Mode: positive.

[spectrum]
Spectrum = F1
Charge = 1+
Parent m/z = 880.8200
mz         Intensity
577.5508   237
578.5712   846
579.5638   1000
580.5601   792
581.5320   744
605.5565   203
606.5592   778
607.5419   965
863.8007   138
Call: Best ion formula, uncertain: C55H108NO6+. What was isolated is the M+2 isotope of that ion. Eluted at 1705 s.

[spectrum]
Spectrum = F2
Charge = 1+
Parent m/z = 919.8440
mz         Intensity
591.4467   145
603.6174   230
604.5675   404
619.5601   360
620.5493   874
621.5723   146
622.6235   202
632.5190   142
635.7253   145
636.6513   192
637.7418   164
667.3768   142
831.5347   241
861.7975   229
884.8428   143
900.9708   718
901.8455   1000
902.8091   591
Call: Best ion formula, uncertain: C57H111N2O6+. Another ion of the same compound would help confirm this. Eluted at 1706 s.

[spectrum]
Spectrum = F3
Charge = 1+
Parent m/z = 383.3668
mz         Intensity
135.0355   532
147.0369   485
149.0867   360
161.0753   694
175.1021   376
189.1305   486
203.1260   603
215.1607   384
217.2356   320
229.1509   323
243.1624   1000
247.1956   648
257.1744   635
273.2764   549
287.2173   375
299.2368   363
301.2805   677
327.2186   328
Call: Ion formula C28H47+; adduct and structure open. This scan alone may not settle the call. Some main peaks are unassigned, so the spectrum may be mixed. Eluted at 1709 s.

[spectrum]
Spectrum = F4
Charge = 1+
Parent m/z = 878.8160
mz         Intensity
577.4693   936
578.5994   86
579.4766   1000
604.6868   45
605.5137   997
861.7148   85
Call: Best ion formula, uncertain: C55H108NO6+. This scan alone may not settle the call. Some main peaks are unassigned, so the spectrum may be mixed. Eluted at 1713 s.

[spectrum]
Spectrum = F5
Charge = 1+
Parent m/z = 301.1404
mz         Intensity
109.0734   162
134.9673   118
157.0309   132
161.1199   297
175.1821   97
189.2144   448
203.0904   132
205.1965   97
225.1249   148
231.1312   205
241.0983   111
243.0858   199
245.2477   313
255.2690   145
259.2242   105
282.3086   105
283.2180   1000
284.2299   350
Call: Ion formula C16H22NaO4+; adduct and structure open. This scan alone may not settle the call. Some main peaks are unassigned, so the spectrum may be mixed. Eluted at 1716 s.

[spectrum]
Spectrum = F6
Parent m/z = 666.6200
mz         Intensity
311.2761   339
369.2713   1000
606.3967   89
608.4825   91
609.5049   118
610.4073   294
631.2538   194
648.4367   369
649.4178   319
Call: Best ion formula, uncertain: C45H80NO2+. This scan alone may not settle the call. Some main peaks are unassigned, so the spectrum may be mixed. Eluted at 1720 s.

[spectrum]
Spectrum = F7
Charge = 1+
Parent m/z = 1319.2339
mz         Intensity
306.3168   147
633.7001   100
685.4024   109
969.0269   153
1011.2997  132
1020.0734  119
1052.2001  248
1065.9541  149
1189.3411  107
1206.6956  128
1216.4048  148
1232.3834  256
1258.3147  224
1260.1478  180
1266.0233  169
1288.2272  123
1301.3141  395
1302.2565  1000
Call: Ion formula C90H160NO4+; adduct and structure open. Another ion of the same compound would help confirm this. Some main peaks are unassigned, so the spectrum may be mixed. Eluted at 1722 s.

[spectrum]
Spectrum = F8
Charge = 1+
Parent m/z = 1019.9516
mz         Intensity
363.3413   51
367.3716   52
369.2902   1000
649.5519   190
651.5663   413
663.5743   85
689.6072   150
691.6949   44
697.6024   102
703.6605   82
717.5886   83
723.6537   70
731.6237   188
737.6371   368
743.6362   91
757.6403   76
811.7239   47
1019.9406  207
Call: Best ion formula, uncertain: C72H123O2+. This scan alone may not settle the call. Some main peaks are unassigned, so the spectrum may be mixed. Eluted at 1724 s.

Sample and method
Source: Homo sapiens
MS platform: LTQ Velos ETD
This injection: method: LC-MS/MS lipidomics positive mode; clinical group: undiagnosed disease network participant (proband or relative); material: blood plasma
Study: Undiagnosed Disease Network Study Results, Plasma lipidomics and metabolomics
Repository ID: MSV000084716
